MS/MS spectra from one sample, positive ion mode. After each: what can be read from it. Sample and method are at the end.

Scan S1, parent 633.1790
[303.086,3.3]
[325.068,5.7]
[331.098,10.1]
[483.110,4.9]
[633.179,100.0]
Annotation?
Likely Hesperidin, COc1ccc(C2CC(=O)c3c(O)cc(OC4OC(COC5OC(C)C(O)C(O)C5O)C(O)C(O)C4O)cc3O2)cc1O or a close isomer (C28H34O15, [M+Na]+). Likely class: Flavonoids. Estimated probability 0.89. Retention 6.7 min.
Peak assignments: 303.086 C16H15O6+; 633.179 C28H34NaO15+ (precursor)
Chance of each structure for C28H34O15 [M+Na]+: Hesperidin, COc1ccc(C2CC(=O)c3c(O)cc(OC4OC(COC5OC(C)C(O)C(O)C5O)C(O)C(O)C4O)cc3O2)cc1O, p=11%; Clematin, COc1cc(C2CC(=O)c3c(O)cc(OC4OC(COC5OC(C)C(O)C(O)C5O)C(O)C(O)C4O)cc3O2)ccc1O, p=9%; not listed, p=80%

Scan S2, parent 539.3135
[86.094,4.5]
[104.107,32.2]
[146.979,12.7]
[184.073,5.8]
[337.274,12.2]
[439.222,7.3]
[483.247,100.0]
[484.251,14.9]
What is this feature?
Losses from the precursor: C4H8 to 483.247. By mass alone: 104.107 C5H14NO+. Retention 6.8 min.

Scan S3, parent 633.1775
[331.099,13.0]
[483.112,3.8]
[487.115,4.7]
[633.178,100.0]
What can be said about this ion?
Likely Hesperidin, COc1ccc(C2CC(=O)c3c(O)cc(OC4OC(COC5OC(C)C(O)C(O)C5O)C(O)C(O)C4O)cc3O2)cc1O or a close isomer (C28H34O15, [M+Na]+). Likely class: Flavonoids. Estimated probability 0.89. Retention 7.2 min.
Peak assignments: 483.112 C21H23O13+; 487.115 C22H24NaO11+; 633.178 C28H34NaO15+ (precursor)
Chance of each structure for C28H34O15 [M+Na]+: Hesperidin, COc1ccc(C2CC(=O)c3c(O)cc(OC4OC(COC5OC(C)C(O)C(O)C5O)C(O)C(O)C4O)cc3O2)cc1O, p=21%; Clematin, COc1cc(C2CC(=O)c3c(O)cc(OC4OC(COC5OC(C)C(O)C(O)C5O)C(O)C(O)C4O)cc3O2)ccc1O, p=4%; Neohesperidin, COc1ccc(C2CC(=O)c3c(O)cc(OC4OC(CO)C(O)C(O)C4OC4OC(C)C(O)C(O)C4O)cc3O2)cc1O, p=4%; not listed, p=71%

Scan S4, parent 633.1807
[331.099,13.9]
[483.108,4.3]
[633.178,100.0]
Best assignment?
Likely Hesperidin, COc1ccc(C2CC(=O)c3c(O)cc(OC4OC(COC5OC(C)C(O)C(O)C5O)C(O)C(O)C4O)cc3O2)cc1O or a close isomer (C28H34O15, [M+Na]+). Likely class: Flavonoids. Estimated probability 0.72. Retention 7.7 min.
Chance of each structure for C28H34O15 [M+Na]+: Hesperidin, COc1ccc(C2CC(=O)c3c(O)cc(OC4OC(COC5OC(C)C(O)C(O)C5O)C(O)C(O)C4O)cc3O2)cc1O, p=9%; Clematin, COc1cc(C2CC(=O)c3c(O)cc(OC4OC(COC5OC(C)C(O)C(O)C5O)C(O)C(O)C4O)cc3O2)ccc1O, p=5%; Neohesperidin, COc1ccc(C2CC(=O)c3c(O)cc(OC4OC(CO)C(O)C(O)C4OC4OC(C)C(O)C(O)C4O)cc3O2)cc1O, p=3%; not listed, p=83%

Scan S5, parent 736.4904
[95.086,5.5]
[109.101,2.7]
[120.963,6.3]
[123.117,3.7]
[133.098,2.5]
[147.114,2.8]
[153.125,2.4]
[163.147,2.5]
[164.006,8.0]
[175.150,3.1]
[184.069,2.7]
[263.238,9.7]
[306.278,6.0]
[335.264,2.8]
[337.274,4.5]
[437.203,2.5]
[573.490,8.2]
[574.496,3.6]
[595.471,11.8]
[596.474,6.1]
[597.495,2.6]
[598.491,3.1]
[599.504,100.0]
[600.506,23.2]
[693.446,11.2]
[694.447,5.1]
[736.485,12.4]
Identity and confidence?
The ion is C39H72NNaO8P+. Retention 7.8 min.

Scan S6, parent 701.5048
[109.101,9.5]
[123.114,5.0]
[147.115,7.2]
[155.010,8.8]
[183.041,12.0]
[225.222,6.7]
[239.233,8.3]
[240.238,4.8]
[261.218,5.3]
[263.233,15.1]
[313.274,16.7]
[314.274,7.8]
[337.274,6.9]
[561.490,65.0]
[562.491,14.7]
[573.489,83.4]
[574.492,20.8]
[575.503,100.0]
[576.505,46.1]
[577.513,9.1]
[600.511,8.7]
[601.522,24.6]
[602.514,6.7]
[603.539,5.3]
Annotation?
Likely formula C39H73O8P ([M+H]+, ion C39H74O8P+). Retention 8.9 min.

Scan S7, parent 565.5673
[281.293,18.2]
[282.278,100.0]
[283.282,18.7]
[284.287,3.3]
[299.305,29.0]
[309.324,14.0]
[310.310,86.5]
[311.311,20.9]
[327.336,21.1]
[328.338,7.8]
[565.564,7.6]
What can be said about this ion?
[M+H]+ of C36H72N2O2; a weak lead is N-[2-(hexadecanoylamino)ethyl]octadecanamide, CCCCCCCCCCCCCCCCCC(=O)NCCNC(=O)CCCCCCCCCCCCCCC or something close to it. Likely class: Fatty Acyls. Estimated probability 0.52. Retention 9.0 min.
Peak assignments: 281.293 C18H37N2+; 282.278 C18H36NO+; 299.305 C18H39N2O+; 309.324 C20H41N2+; 310.310 C20H40NO+; 327.336 C20H43N2O+; 565.564 C36H73N2O2+ (precursor)
Chance of each structure for C36H72N2O2 [M+H]+: N-[2-(hexadecanoylamino)ethyl]octadecanamide, CCCCCCCCCCCCCCCCCC(=O)NCCNC(=O)CCCCCCCCCCCCCCC, p=43%; not listed, p=57%

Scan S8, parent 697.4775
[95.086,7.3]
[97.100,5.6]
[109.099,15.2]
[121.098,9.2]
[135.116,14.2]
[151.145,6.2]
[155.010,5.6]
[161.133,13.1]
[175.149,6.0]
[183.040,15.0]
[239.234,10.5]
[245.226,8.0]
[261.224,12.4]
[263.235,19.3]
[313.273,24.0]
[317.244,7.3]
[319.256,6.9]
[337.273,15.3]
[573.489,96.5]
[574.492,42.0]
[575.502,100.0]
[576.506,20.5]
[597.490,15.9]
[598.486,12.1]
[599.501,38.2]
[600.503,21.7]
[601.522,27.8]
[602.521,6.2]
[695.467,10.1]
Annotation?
By mass alone: 135.116 C10H15+, 97.100 C7H13+. Retention 9.3 min.

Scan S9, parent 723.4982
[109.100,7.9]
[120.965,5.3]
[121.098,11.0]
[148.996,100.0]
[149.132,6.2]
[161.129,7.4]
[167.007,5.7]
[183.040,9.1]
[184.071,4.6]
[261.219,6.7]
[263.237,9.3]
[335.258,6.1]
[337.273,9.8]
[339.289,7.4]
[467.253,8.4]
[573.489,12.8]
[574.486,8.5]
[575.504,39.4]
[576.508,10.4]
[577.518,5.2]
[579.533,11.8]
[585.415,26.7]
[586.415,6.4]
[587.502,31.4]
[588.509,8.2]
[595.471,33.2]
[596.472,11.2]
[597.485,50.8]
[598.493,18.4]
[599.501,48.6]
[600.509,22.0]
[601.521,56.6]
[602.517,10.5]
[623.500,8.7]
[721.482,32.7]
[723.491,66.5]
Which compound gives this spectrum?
Tentative composition C39H73NaO8P+. Another ion of the same compound would help confirm this. Estimated probability 0.61. Retention 9.4 min.
Peak assignments: 109.100 C8H13+; 148.996 C2H7NaO4P+; 149.132 C11H17+; 167.007 C2H9NaO5P+; 263.237 C18H31O+; 335.258 C21H35O3+; 337.273 C21H37O3+; 339.289 C21H39O3+; 467.253 C23H41NaO6P+; 577.518 C37H69O4+; 579.533 C37H71O4+; 587.502 C38H67O4+; 598.493 C37H67NaO4+•; 723.491 C39H73NaO8P+ (precursor)

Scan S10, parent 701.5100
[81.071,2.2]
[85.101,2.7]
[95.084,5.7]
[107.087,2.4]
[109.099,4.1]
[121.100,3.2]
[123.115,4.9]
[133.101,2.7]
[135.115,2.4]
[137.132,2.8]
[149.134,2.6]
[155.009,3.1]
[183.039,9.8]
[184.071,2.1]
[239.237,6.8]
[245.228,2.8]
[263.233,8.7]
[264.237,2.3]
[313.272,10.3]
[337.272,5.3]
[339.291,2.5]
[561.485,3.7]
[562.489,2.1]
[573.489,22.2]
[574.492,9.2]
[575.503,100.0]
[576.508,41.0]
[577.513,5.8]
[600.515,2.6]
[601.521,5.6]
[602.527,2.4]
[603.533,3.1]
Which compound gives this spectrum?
Likely formula C39H73O8P ([M+H]+, ion C39H74O8P+). Estimated probability 0.98. Retention 9.4 min.
Peak assignments: 95.084 C7H11+; 109.099 C8H13+; 123.115 C9H15+; 183.039 C5H12O5P+; 263.233 C18H31O+; 313.272 C19H37O3+; 337.272 C21H37O3+; 575.503 C37H67O4+
Chance of each structure for C39H73O8P [M+H]+: 1-palmitoyl-2-linoleoyl-glycero-3-phosphoethanol, CCCCCC=CCC=CCCCCCCCC(=O)OC(COC(=O)CCCCCCCCCCCCCCC)COP(=O)(O)OCC, p=30%; CCCCCC=CCC=CCCCCCCCC(=O)OCC(COP(=O)(O)OCC)OC(=O)CCCCCCCCCCCCCCC, p=13%; CCCCCC=CCC=CCCCCCCCC(=O)OC(COC(=O)C(C)CCCCCCCCCCCCC)COP(=O)(O)OCC, p=3%; not listed, p=54%

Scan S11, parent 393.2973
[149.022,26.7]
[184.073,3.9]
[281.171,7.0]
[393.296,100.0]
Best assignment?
Tentative composition C22H42NaO4+. Retention 9.7 min.

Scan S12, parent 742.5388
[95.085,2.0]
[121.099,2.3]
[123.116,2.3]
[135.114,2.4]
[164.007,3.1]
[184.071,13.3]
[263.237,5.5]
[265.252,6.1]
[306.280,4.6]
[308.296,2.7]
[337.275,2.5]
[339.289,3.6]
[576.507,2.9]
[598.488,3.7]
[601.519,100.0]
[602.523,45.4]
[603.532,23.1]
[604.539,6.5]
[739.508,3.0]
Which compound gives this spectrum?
The ion is C41H77NO8P+. Retention 9.7 min.

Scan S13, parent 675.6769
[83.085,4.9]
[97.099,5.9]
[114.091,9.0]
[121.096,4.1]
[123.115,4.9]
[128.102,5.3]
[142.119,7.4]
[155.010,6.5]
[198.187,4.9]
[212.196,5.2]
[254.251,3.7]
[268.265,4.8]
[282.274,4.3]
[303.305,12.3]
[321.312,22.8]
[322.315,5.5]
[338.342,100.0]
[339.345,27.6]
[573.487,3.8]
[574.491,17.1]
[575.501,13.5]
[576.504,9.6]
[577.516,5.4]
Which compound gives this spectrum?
Tentative composition C44H87N2O2+. Another ion of the same compound would help confirm this. Retention 9.7 min.

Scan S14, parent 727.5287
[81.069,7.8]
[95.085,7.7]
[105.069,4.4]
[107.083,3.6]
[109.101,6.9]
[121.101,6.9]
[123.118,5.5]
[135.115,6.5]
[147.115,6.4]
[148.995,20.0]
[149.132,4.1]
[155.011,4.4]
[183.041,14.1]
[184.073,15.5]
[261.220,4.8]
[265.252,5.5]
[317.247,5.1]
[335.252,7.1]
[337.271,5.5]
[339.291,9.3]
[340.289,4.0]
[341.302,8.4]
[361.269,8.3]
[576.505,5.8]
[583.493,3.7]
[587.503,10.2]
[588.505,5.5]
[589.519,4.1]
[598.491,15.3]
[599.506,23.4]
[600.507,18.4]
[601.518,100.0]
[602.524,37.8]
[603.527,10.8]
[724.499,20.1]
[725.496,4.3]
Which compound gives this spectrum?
[M+H]+ of C41H75O8P; a weak lead is CCCCCC=CCC=CCCCCCCCC(=O)OC(COC(=O)CCCCCCCC=CCCCCCCCC)COP(=O)(O)OCC or something close to it. Estimated probability 0.59. Retention 9.8 min.
Peak assignments: 81.069 C6H9+; 95.085 C7H11+; 105.069 C8H9+; 109.101 C8H13+; 121.101 C9H13+; 135.115 C10H15+; 147.115 C11H15+; 149.132 C11H17+; 184.073 C9H12O4+•; 261.220 C18H29O+; 265.252 C18H33O+; 317.247 C21H33O2+; 337.271 C21H37O3+; 341.302 C21H41O3+; 361.269 C23H37O3+; 587.503 C38H67O4+; 589.519 C38H69O4+; 598.491 C39H66O4+•; 600.507 C39H68O4+•; 601.518 C39H69O4+
Chance of each structure for C41H75O8P [M+H]+: CCCCCC=CCC=CCCCCCCCC(=O)OC(COC(=O)CCCCCCCC=CCCCCCCCC)COP(=O)(O)OCC, p=59%; CCCCCC=CCC=CCCCCCCCCCC(=O)OC(COC(=O)CCCCCCCC=CCCCCCC)COP(=O)(O)OCC, p=4%; not listed, p=37%

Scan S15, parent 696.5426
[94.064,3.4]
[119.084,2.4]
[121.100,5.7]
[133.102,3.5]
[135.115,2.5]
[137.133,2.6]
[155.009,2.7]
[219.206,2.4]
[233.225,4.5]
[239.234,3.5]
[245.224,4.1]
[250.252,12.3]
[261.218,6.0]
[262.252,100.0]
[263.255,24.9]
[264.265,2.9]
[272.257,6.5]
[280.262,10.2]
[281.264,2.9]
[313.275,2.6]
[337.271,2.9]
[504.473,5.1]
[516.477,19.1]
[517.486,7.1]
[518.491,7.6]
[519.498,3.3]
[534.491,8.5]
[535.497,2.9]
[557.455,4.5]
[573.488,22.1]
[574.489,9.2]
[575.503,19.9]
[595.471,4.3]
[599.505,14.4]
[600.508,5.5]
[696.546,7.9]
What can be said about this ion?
A weak lead: HexCer 34:3;O2, C40H73NO8, [M+H]+. Estimated probability 0.62. Retention 9.9 min.
Peak assignments: 121.100 C9H13+; 233.225 C17H29+; 245.224 C18H29+; 250.252 C17H32N+; 261.218 C18H29O+; 262.252 C18H32N+; 272.257 C16H34NO2+; 280.262 C18H34NO+; 504.473 C33H62NO2+; 516.477 C34H62NO2+; 518.491 C34H64NO2+; 573.488 C37H65O4+; 575.503 C37H67O4+; 595.471 C39H63O4+

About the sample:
Species named by the depositors: Homo sapiens
Mass spectrometer: maXis II
Food description: Navel orange
Material: navel orange
Study: Foodomics - Workshop Dataset
MassIVE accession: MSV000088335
